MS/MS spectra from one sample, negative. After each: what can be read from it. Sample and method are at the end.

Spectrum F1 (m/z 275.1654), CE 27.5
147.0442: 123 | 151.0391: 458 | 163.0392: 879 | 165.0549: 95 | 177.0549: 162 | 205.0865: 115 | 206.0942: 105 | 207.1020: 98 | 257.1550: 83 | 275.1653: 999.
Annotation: Ion C17H23O3-, likely [M-H]- of C17H24O3; structure open.

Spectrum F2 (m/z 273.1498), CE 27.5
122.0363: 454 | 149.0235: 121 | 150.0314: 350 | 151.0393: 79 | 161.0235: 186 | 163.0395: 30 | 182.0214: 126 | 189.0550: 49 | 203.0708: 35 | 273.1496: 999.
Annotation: Ion C17H21O3-, likely [M-H]- of C17H22O3; structure open.

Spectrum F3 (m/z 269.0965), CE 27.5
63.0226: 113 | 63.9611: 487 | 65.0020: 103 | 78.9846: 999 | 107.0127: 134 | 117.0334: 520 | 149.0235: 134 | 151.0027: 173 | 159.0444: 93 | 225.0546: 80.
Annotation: Tentative composition C12H17N2O3S-.

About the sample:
Organism listed for the study: Artocarpus heterophyllus
Instrument: Q Exactive
Dataset: Reference metabolome of Artocarpus heterophyllus, several tissues, redundant spectra removed
